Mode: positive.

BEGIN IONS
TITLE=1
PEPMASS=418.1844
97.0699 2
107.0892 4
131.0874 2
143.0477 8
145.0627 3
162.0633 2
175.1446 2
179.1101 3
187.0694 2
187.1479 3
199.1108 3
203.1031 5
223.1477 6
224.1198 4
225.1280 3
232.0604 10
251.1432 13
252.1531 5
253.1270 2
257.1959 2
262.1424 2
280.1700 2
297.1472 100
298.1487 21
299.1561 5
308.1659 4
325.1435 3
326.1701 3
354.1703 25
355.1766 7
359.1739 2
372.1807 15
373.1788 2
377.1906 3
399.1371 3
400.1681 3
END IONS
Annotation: Tentative composition C22H28NO7+. This scan alone may not settle the call. RT = 3.9 min

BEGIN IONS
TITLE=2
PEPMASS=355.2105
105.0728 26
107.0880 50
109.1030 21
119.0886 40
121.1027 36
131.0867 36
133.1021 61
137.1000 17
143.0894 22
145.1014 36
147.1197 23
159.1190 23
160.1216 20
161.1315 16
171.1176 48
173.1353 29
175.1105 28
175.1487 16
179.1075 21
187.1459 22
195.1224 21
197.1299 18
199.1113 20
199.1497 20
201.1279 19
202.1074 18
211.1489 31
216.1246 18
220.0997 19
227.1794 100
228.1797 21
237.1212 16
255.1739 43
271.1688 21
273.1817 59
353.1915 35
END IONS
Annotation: Tentative composition C19H31O6+. This scan alone may not settle the call. Much of the strong signal is not assigned to this ion. RT = 3.6 min

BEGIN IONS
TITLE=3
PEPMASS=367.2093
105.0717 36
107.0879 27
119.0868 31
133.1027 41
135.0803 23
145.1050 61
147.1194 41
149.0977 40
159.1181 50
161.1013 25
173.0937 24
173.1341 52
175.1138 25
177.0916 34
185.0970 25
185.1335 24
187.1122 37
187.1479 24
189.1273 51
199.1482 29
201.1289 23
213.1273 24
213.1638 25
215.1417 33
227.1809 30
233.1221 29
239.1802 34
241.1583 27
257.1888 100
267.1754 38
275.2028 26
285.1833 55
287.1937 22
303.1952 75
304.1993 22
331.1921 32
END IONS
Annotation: C20H31O6+; most likely C20H30O6 as [M+H]+. No structure assigned. RT = 3.9 min.
Fragment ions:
  m/z 119.0868 C9H11+
  m/z 133.1027 C10H13+
  m/z 135.0803 C9H11O+
  m/z 149.0977 C10H13O+
  m/z 159.1181 C12H15+
  m/z 173.1341 C13H17+ (loss of C7H14O6)
  m/z 175.1138 C12H15O+ (loss of C8H16O5)
  m/z 177.0916 C11H13O2+ (loss of C9H18O4)
  m/z 185.0970 C13H13O+ (loss of C7H18O5)
  m/z 185.1335 C14H17+ (loss of C6H14O6)
  m/z 187.1122 C13H15O+ (loss of C7H16O5)
  m/z 187.1479 C14H19+ (loss of C6H12O6)
  m/z 189.1273 C13H17O+ (loss of C7H14O5)
  m/z 199.1482 C15H19+ (loss of C5H12O6)
  m/z 201.1289 C14H17O+ (loss of C6H14O5)
  m/z 213.1638 C16H21+ (loss of C4H10O6)
  m/z 227.1809 C17H23+ (loss of C3H8O6)
  m/z 239.1802 C18H23+ (loss of C2H8O6)
  m/z 241.1583 C17H21O+ (loss of C3H10O5)
  m/z 267.1754 C19H23O+ (loss of CH8O5)
  m/z 275.2028 C18H27O2+ (loss of C2H4O4)
  m/z 303.1952 C19H27O3+ (loss of CH2O2 + H2O)
  m/z 331.1921 C20H27O4+ (loss of 2 H2O)

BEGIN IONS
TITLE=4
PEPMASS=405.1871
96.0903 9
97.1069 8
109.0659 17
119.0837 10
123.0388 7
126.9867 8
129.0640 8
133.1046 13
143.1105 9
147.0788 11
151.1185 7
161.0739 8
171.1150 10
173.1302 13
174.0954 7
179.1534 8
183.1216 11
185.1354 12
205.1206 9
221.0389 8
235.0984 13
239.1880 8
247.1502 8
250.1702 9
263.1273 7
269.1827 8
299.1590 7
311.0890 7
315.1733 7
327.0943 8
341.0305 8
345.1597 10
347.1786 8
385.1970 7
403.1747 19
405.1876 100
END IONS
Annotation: Tentative composition C20H30NaO7+. RT = 3.9 min

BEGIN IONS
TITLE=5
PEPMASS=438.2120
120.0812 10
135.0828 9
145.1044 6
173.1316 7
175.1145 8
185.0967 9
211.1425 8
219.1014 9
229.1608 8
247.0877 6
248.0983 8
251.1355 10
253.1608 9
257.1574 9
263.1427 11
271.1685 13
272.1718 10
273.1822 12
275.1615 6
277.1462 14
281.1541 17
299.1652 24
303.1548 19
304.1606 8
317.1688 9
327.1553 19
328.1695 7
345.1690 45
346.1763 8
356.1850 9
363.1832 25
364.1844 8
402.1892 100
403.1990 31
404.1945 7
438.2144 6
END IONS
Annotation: Tentative composition C22H32NO8+. This scan alone may not settle the call. RT = 3.5 min

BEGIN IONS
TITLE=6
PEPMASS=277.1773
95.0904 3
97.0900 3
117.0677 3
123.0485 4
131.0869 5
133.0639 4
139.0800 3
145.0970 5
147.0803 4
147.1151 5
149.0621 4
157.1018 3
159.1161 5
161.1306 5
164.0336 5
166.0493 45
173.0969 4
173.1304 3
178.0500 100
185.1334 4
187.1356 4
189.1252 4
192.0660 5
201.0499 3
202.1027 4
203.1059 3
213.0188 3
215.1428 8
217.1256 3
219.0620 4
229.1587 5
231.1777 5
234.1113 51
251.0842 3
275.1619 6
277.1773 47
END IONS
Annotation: Tentative composition C15H26NaO3+. This scan alone may not settle the call. Much of the strong signal is not assigned to this ion. RT = 3.5 min

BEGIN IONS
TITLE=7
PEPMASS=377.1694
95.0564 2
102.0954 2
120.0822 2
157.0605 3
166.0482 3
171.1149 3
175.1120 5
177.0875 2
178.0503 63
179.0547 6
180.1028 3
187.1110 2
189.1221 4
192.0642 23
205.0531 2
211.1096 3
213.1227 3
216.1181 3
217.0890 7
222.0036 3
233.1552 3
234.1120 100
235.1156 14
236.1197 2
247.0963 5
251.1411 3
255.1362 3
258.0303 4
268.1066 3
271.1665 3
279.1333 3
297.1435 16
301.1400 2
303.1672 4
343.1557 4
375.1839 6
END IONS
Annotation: C19H25N2O6+; most likely C19H24N2O6 as [M+H]+. No structure assigned. RT = 3.6 min.
Structure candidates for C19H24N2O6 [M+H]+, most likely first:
  CC(C)CC(C(=O)N1CCCC1C(=O)O)N1Cc2c(O)cc(O)cc2C1=O (in silico) 18%
  something else 82%
Fragment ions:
  m/z 175.1120 C12H15O+
  m/z 178.0503 C9H8NO3+ (loss of C10H17NO3)
  m/z 247.0963 C14H15O4+ (loss of C5H10N2O2)

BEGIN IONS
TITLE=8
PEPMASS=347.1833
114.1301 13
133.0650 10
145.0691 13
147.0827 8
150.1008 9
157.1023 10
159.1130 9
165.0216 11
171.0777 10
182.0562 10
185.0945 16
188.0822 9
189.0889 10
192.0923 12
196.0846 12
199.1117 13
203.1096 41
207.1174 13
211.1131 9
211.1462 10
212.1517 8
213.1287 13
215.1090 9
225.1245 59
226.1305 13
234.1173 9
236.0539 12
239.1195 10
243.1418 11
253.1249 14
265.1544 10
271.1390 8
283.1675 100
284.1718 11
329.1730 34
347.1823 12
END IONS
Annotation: The ion is C20H27O5+. This scan alone may not settle the call. Much of the strong signal is not assigned to this ion. RT = 3.5 min

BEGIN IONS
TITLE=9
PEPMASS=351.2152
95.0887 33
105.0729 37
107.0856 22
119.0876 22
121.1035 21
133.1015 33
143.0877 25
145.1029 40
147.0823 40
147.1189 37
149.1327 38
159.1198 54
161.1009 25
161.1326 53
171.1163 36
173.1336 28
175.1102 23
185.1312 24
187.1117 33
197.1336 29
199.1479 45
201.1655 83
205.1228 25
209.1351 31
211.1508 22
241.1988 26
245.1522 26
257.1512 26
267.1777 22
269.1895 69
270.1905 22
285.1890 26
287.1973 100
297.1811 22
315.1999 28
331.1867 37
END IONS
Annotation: The ion is C20H31O5+. This scan alone may not settle the call. RT = 3.9 min

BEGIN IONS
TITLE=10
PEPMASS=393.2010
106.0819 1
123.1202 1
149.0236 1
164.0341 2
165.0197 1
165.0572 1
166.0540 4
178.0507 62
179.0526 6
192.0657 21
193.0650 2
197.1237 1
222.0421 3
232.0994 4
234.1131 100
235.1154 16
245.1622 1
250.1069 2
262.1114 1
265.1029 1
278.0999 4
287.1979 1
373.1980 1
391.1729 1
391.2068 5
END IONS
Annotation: Tentative composition C20H29N2O6+. RT = 4.0 min.
Fragment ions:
  m/z 178.0507 C9H8NO3+
  m/z 192.0657 C10H10NO3+
  m/z 232.0994 C13H14NO3+ (loss of C7H15NO3)
  m/z 234.1131 C13H16NO3+ (loss of C7H13NO3)

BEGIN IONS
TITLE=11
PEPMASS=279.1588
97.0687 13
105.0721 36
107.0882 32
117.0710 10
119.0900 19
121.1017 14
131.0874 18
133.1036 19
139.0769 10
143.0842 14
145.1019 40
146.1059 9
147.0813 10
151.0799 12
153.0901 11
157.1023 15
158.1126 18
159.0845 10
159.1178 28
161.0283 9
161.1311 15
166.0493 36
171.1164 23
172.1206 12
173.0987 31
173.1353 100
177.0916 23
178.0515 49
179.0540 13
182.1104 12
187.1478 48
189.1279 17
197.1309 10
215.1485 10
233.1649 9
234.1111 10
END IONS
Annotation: The ion is C16H23O4+. This scan alone may not settle the call. Much of the strong signal is not assigned to this ion. RT = 3.5 min

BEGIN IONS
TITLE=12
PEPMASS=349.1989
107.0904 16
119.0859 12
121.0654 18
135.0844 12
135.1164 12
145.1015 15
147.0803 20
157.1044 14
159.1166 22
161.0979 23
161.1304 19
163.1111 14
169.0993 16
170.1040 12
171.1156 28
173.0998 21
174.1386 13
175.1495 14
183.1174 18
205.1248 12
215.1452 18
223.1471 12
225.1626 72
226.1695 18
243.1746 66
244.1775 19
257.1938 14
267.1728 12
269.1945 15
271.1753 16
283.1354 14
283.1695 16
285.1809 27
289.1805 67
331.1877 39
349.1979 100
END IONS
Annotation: Neutral losses: C2H4O2 to 289.1805. Fragments with one fitting formula: 170.1040 C6H12N5O+, 145.1015 C11H13+, 119.0859 C9H11+. Formula candidates: C18H30NaO5+ (78% of fragment height). RT = 3.9 min

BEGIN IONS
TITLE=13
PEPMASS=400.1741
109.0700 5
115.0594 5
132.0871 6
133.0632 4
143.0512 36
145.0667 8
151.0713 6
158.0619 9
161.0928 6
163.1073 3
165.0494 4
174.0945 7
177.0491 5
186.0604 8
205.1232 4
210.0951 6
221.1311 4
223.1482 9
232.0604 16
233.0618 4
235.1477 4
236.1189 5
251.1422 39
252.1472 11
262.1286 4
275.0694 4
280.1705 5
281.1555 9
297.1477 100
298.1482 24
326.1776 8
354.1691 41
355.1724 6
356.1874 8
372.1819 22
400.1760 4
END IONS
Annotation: The ion is C22H26NO6+. This scan alone may not settle the call. RT = 3.9 min

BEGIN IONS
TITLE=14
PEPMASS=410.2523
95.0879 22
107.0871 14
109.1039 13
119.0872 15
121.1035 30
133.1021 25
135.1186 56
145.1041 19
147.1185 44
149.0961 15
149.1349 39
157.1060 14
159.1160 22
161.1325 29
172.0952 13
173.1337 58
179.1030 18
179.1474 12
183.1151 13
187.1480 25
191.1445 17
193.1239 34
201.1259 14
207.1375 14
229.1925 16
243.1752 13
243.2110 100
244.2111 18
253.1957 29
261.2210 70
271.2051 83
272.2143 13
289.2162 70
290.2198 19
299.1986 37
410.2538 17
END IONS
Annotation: Tentative composition C22H36NO6+. RT = 3.7 min.
Fragment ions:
  m/z 107.0871 C8H11+
  m/z 119.0872 C9H11+
  m/z 133.1021 C10H13+
  m/z 135.1186 C10H15+
  m/z 147.1185 C11H15+
  m/z 149.0961 C10H13O+
  m/z 161.1325 C12H17+
  m/z 173.1337 C13H17+
  m/z 187.1480 C14H19+
  m/z 191.1445 C13H19O+
  m/z 193.1239 C12H17O2+
  m/z 243.1752 C17H23O+ (loss of C5H13NO5)
  m/z 243.2110 C18H27+ (loss of C4H9NO6)
  m/z 253.1957 C19H25+ (loss of C3H11NO6)
  m/z 261.2210 C18H29O+ (loss of C4H7NO5)
  m/z 272.2143 C19H28O+•
  m/z 289.2162 C19H29O2+ (loss of C3H7NO4)
  m/z 410.2538 precursor

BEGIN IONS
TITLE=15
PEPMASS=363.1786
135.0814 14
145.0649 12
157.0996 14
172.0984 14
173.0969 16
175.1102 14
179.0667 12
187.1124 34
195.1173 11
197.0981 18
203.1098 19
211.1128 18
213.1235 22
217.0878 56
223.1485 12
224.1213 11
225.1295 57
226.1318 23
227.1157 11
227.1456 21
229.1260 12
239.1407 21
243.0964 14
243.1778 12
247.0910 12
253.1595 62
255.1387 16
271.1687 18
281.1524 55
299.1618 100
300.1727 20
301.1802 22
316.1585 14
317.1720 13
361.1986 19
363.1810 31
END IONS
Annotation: C20H27O6+; most likely C20H26O6 as [M+H]+. No structure assigned. RT = 3.7 min

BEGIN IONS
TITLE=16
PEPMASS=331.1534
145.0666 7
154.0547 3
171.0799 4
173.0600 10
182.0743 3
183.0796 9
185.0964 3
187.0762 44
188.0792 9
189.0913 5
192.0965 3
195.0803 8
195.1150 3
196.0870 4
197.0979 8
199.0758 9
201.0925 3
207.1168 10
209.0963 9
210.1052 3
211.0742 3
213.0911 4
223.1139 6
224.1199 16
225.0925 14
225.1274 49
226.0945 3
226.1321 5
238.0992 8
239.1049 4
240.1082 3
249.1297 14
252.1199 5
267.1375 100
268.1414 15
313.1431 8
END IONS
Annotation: C19H23O5+; most likely C19H22O5 as [M+H]+. No structure assigned. RT = 3.6 min.
Fragment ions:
  m/z 145.0666 C10H9O+ (loss of C9H14O4)
  m/z 173.0600 C11H9O2+ (loss of C8H14O3)
  m/z 187.0762 C12H11O2+ (loss of C7H12O3)
  m/z 189.0913 C12H13O2+ (loss of C7H10O3)
  m/z 195.0803 C14H11O+ (loss of C5H12O4)
  m/z 197.0979 C14H13O+ (loss of C5H10O4)
  m/z 199.0758 C13H11O2+ (loss of C6H12O3)
  m/z 207.1168 C16H15+ (loss of C3H8O5)
  m/z 209.0963 C15H13O+ (loss of C4H10O4)
  m/z 223.1139 C16H15O+ (loss of C3H8O4)
  m/z 224.1199 C16H16O+•
  m/z 225.0925 C15H13O2+ (loss of C4H10O3)
  m/z 225.1274 C16H17O+ (loss of C3H6O4)
  m/z 249.1297 C18H17O+ (loss of CH6O4)
  m/z 313.1431 C19H21O4+ (loss of H2O)

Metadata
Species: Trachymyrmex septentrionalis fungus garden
MS platform: maXis
Extract: dichloromethane:methanol 2:1
Treatment: Trichoderma sp. JKS1884
Material: fungus garden
Time: day 2
Data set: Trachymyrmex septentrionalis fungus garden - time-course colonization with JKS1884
